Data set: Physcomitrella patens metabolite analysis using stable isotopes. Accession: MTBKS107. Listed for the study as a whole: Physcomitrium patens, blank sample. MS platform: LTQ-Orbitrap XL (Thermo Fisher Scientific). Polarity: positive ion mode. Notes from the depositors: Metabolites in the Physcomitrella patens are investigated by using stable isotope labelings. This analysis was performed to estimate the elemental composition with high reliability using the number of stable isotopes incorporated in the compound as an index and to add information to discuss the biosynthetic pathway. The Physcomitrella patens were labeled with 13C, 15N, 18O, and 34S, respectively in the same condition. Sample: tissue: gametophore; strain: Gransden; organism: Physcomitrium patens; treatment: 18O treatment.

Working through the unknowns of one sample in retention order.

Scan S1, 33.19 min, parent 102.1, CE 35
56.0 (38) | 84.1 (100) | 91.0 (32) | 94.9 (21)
Tentative composition C5H12NO+.

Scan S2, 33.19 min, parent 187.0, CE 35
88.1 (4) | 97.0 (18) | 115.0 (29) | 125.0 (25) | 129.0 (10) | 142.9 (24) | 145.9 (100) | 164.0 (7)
Likely inorganic or metal-containing ion. This scan alone may not settle the call.

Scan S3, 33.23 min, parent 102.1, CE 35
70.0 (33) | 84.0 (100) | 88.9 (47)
Tentative composition C5H12NO+. This scan alone may not settle the call.

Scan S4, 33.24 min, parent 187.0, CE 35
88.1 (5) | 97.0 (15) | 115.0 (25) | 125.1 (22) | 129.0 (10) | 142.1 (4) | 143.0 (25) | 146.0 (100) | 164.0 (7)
Likely inorganic or metal-containing ion. This scan alone may not settle the call.

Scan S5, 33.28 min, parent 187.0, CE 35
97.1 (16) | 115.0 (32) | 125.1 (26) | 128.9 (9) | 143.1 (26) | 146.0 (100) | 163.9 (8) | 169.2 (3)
Likely inorganic or metal-containing ion. This scan alone may not settle the call.

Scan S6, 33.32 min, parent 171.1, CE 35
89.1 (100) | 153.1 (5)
Tentative composition C9H19N2O+. This scan alone may not settle the call.

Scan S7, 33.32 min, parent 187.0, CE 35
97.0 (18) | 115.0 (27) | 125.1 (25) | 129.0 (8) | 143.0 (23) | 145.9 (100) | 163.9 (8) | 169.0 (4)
Likely inorganic or metal-containing ion. This scan alone may not settle the call.

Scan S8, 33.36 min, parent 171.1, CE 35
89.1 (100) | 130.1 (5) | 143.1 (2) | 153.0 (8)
Tentative composition C9H19N2O+. This scan alone may not settle the call.

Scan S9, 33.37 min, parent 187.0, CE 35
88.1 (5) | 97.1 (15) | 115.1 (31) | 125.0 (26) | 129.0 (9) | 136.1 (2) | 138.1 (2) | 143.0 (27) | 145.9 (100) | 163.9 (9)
Likely inorganic or metal-containing ion. This scan alone may not settle the call.

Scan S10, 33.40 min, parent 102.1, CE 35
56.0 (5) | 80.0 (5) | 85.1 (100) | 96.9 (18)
Tentative composition C5H12NO+. This scan alone may not settle the call.

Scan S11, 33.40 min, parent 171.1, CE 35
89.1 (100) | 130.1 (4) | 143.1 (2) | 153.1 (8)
Tentative composition C9H19N2O+. This scan alone may not settle the call.

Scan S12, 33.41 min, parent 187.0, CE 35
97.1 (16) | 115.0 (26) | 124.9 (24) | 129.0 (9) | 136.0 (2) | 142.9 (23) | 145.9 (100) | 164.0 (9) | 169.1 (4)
Likely inorganic or metal-containing ion.

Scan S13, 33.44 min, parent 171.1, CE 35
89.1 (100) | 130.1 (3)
Tentative composition C9H19N2O+. This scan alone may not settle the call.

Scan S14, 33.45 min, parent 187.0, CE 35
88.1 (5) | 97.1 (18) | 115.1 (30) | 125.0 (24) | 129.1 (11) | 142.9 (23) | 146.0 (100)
Likely inorganic or metal-containing ion. This scan alone may not settle the call.

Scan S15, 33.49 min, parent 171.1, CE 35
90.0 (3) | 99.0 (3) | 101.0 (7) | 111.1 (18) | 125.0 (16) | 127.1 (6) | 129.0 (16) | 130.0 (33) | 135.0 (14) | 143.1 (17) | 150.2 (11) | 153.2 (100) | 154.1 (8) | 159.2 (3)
Tentative composition C9H19N2O+. This scan alone may not settle the call.

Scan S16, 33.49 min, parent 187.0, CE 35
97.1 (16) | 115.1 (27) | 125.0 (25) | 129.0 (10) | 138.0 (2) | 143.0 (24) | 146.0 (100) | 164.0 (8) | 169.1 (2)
Likely inorganic or metal-containing ion. This scan alone may not settle the call.

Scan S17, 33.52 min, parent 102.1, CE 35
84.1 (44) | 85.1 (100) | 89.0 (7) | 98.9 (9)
Tentative composition C5H12NO+.

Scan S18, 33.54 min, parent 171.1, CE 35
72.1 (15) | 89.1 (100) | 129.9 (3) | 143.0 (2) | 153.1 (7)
Tentative composition C9H19N2O+. This scan alone may not settle the call.

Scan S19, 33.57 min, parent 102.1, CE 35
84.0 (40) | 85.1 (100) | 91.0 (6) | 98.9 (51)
Tentative composition C5H12NO+. This scan alone may not settle the call.

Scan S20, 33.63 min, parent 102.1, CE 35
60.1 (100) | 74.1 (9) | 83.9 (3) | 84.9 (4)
Tentative composition C5H12NO+. This scan alone may not settle the call.

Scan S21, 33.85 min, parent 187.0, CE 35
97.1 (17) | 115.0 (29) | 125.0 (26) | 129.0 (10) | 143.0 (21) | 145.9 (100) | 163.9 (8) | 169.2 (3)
Likely inorganic or metal-containing ion.

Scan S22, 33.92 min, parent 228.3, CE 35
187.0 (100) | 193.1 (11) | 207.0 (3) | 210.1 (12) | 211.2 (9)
Tentative composition C15H34N+.

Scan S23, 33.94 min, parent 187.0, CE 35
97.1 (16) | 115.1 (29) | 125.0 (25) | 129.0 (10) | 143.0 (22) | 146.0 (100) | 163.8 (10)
Likely inorganic or metal-containing ion. This scan alone may not settle the call.

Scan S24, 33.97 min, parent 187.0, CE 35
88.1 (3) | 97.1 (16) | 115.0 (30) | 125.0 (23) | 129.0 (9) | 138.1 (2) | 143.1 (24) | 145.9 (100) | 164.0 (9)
Likely inorganic or metal-containing ion. This scan alone may not settle the call.

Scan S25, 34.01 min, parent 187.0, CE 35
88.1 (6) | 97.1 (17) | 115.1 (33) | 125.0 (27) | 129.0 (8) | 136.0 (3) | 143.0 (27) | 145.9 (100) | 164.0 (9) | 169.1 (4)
Likely inorganic or metal-containing ion. This scan alone may not settle the call.

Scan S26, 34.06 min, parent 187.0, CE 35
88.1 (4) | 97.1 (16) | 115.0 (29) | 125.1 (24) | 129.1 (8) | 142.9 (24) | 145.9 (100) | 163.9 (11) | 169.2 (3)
Likely inorganic or metal-containing ion. This scan alone may not settle the call.

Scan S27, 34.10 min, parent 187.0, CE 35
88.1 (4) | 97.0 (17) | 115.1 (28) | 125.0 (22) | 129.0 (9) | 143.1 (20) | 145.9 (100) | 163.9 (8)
Likely inorganic or metal-containing ion. This scan alone may not settle the call.

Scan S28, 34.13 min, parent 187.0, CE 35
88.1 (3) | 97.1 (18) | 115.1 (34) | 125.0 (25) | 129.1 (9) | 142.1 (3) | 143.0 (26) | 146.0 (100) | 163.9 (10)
Likely inorganic or metal-containing ion. This scan alone may not settle the call.

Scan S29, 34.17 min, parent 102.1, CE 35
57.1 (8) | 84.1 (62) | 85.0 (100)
Tentative composition C5H12NO+.
